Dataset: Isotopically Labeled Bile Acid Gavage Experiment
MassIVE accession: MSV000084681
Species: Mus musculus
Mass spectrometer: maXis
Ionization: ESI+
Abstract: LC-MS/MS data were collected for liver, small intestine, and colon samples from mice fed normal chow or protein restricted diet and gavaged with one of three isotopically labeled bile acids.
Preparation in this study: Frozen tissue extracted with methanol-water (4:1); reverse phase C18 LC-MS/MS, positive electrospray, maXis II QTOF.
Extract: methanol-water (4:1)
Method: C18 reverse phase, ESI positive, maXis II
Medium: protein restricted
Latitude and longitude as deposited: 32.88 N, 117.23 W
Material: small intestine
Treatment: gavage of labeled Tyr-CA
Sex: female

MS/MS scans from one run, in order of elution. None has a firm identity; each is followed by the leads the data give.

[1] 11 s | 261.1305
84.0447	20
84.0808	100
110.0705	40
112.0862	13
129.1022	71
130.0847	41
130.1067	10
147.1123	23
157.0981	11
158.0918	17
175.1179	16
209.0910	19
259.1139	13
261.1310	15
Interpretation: Fragments with one fitting formula: 158.0918 C6H12N3O2+, 129.1022 C6H13N2O+, 112.0862 C5H10N3+, 110.0705 C5H8N3+, 84.0808 C5H10N+, 84.0447 C4H6NO+. Often a marker: 110.0705 (histidine immonium), 84.0808 (lysine or pipecolate immonium), 84.0447 (glutamate or glutamine fragment); isomers are possible. Ranked ion formulas (unconfirmed): C8H17N6O4+ (69% of fragment height). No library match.

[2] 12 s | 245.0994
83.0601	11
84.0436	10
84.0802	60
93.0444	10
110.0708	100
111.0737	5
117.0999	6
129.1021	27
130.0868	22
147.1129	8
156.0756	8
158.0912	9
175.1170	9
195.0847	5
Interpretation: Fragments with one fitting formula: 156.0756 C6H10N3O2+, 129.1021 C6H13N2O+, 110.0708 C5H8N3+, 93.0444 C5H5N2+, 84.0802 C5H10N+, 84.0436 C4H6NO+, 83.0601 C4H7N2+. Often a marker: 110.0708 (histidine immonium), 84.0802 (lysine or pipecolate immonium); isomers are possible. Ranked ion formulas (unconfirmed): C7H13N6O4+ (72% of fragment height). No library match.

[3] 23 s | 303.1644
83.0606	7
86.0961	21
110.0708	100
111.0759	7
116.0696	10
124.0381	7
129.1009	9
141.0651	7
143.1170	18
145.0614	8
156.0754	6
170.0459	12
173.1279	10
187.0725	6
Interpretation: Fragments with one fitting formula: 173.1279 C8H17N2O2+, 143.1170 C7H15N2O+, 141.0651 C6H9N2O2+, 116.0696 C5H10NO2+, 110.0708 C5H8N3+, 86.0961 C5H12N+, 83.0606 C4H7N2+. Often a marker: 110.0708 (histidine immonium), 86.0961 (leucine or isoleucine immonium); isomers are possible. Formula: undetermined. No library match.

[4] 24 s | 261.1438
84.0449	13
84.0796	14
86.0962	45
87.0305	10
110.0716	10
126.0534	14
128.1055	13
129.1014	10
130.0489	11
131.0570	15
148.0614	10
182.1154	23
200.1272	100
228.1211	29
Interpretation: Best ion formula, uncertain: C11H21N2O5+.
Peak formulas, by exact mass: 84.0449 = C4H6NO+; 84.0796 = C5H10N+; 86.0962 = C5H12N+; 129.1014 = C6H13N2O+; 130.0489 = C5H8NO3+; 200.1272 = C10H18NO3+ (CH3NO2 lost)

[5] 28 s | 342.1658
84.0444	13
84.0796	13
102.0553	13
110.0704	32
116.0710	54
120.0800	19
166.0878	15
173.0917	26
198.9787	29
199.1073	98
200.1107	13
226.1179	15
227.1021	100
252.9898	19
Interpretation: Fragments with one fitting formula: 173.0917 C7H13N2O3+, 120.0800 C8H10N+, 110.0704 C5H8N3+, 84.0444 C4H6NO+. Often a marker: 120.0800 (phenylalanine immonium), 110.0704 (histidine immonium); isomers are possible. Formula: undetermined. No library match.

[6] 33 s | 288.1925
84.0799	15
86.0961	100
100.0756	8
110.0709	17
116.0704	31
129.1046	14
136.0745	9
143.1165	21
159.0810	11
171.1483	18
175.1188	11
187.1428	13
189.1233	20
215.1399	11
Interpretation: Fragments with one fitting formula: 171.1483 C9H19N2O+, 116.0704 C5H10NO2+, 110.0709 C5H8N3+, 100.0756 C5H10NO+, 86.0961 C5H12N+, 84.0799 C5H10N+. Often a marker: 110.0709 (histidine immonium), 86.0961 (leucine or isoleucine immonium), 84.0799 (lysine or pipecolate immonium); isomers are possible. Formula: undetermined. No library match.

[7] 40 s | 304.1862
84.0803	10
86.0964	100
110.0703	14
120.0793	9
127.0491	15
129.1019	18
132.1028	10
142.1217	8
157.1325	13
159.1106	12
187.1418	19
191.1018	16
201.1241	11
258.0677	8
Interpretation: Fragments with one fitting formula: 129.1019 C6H13N2O+, 127.0491 C5H7N2O2+, 110.0703 C5H8N3+, 86.0964 C5H12N+, 84.0803 C5H10N+. Often a marker: 86.0964 (leucine or isoleucine immonium); isomers are possible. Ranked ion formulas (unconfirmed): C13H26N3O5+ (57% of fragment height). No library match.

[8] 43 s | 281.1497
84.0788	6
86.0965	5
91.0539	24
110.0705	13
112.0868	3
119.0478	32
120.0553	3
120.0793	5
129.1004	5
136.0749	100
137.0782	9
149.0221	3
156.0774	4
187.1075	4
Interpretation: Best ion formula, uncertain: C14H21N2O4+. This spectrum alone may not be enough to confirm it.
Peak formulas, by exact mass: 86.0965 = C5H12N+; 91.0539 = C7H7+; 119.0478 = C8H7O+; 120.0793 = C8H10N+; 136.0749 = C8H10NO+
Structure candidates for C14H20N2O4 [M+H]+, most likely first: 0.30 Val-Tyr, CC(C)C(N)C(=O)NC(Cc1ccc(O)cc1)C(=O)O; 0.03 CCCC(N)C(=O)NC(Cc1ccc(O)cc1)C(=O)O; 0.67 other

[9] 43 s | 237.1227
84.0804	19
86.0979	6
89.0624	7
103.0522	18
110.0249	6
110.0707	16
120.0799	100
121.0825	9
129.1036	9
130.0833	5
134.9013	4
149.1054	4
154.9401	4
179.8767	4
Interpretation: Fragments with one fitting formula: 120.0799 C8H10N+, 84.0804 C5H10N+. Often a marker: 120.0799 (phenylalanine immonium), 84.0804 (lysine or pipecolate immonium); isomers are possible. Ranked ion formulas (unconfirmed): C12H17N2O3+ (28% of fragment height). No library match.

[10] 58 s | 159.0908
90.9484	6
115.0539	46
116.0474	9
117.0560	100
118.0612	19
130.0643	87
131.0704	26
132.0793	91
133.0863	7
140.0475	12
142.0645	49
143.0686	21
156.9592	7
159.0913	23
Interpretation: Ion C10H11N2+, likely [M+H]+ of C10H10N2; structure open. Class: Indoles and derivatives. This scan alone may not settle the call.
Peak formulas, by exact mass: 115.0539 = C9H7+ (CH4N2 lost); 117.0560 = C8H7N+•; 130.0643 = C9H8N+ (CH3N lost); 142.0645 = C10H8N+ (NH3 lost); 159.0913 = C10H11N2+ (precursor)
Structure candidates for C10H10N2 [M+H]+, most likely first: 0.35 1,2,3,4-tetrahydropyrrolo[2,3-b]indole, c1ccc2c3c([nH]c2c1)NCC3; 0.09 3-(aziridin-2-yl)-1H-indole, c1ccc2c(C3CN3)c[nH]c2c1; 0.06 2-(1H-indol-3-yl)ethanimine, N=CCc1c[nH]c2ccccc12; 0.50 other

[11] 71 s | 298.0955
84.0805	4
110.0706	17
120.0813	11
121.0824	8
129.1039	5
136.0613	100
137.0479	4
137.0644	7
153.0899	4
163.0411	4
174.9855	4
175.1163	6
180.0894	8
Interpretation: [M+H]+ of C11H15N5O3S; probably 5'-methylthioadenosine, CSCC1OC(n2cnc3c(N)ncnc32)C(O)C1O or a near isomer. Class: 5'-deoxyribonucleosides.
Peak formulas, by exact mass: 110.0706 = C5H8N3+; 136.0613 = C5H6N5+
Structure candidates for C11H15N5O3S [M+H]+, most likely first: 0.37 5'-methylthioadenosine, CSCC1OC(n2cnc3c(N)ncnc32)C(O)C1O; 0.63 other

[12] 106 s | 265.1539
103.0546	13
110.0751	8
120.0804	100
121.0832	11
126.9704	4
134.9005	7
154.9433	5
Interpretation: [M+H]+ of C14H20N2O3; probably Phenylalanylvaline, CC(C)C(NC(=O)C(N)Cc1ccccc1)C(=O)O or a near isomer. Class: Carboxylic acids and derivatives.
Peak formulas, by exact mass: 103.0546 = C8H7+; 120.0804 = C8H10N+
Structure candidates for C14H20N2O3 [M+H]+, most likely first: 0.76 Phenylalanylvaline, CC(C)C(NC(=O)C(N)Cc1ccccc1)C(=O)O; 0.24 other

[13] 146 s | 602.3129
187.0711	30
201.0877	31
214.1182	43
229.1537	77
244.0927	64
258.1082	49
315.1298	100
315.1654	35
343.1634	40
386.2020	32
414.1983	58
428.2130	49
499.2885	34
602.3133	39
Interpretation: Ion C25H44N7O10+, likely [M+H]+ of C25H43N7O10; structure open.
Peak formulas, by exact mass: 201.0877 = C9H9N6+; 214.1182 = C9H16N3O3+; 229.1537 = C11H21N2O3+; 315.1654 = C13H23N4O5+; 428.2130 = C18H30N5O7+; 602.3133 = C25H44N7O10+ (precursor)

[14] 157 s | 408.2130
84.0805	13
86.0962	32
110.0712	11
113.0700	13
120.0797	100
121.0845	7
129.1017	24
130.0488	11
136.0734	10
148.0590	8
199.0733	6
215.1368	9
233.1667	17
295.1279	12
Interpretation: Best ion formula, uncertain: C20H30N3O6+.
Peak formulas, by exact mass: 84.0805 = C5H10N+; 86.0962 = C5H12N+; 110.0712 = C5H8N3+; 113.0700 = C5H9N2O+; 120.0797 = C8H10N+; 129.1017 = C6H13N2O+; 130.0488 = C5H8NO3+; 148.0590 = C5H10NO4+; 295.1279 = C14H19N2O5+
Structure candidates for C20H29N3O6 [M+H]+, most likely first: 0.21 Leu-Phe-Glu, CC(C)CC(N)C(=O)NC(Cc1ccccc1)C(=O)NC(CCC(=O)O)C(=O)O; 0.16 Phe-Leu-Glu, CC(C)CC(NC(=O)C(N)Cc1ccccc1)C(=O)NC(CCC(=O)O)C(=O)O; 0.09 Phe-Ile-Glu, CCC(C)C(NC(=O)C(N)Cc1ccccc1)C(=O)NC(CCC(=O)O)C(=O)O; 0.06 Ile-Phe-Glu, CCC(C)C(N)C(=O)NC(Cc1ccccc1)C(=O)NC(CCC(=O)O)C(=O)O; 0.48 other

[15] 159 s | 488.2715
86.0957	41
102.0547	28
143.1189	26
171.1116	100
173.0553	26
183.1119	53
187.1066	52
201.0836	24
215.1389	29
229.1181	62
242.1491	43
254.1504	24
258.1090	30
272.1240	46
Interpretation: Best ion formula, uncertain: C21H38N5O8+. This spectrum alone may not be enough to confirm it.
Peak formulas, by exact mass: 86.0957 = C5H12N+; 102.0547 = C4H8NO2+; 171.1116 = C8H15N2O2+; 173.0553 = C6H9N2O4+; 183.1119 = C9H15N2O2+; 187.1066 = C8H15N2O3+; 215.1389 = C10H19N2O3+; 229.1181 = C10H17N2O4+; 242.1491 = C11H20N3O3+; 254.1504 = C14H22O4+•; 258.1090 = C12H18O6+•; 272.1240 = C11H18N3O5+
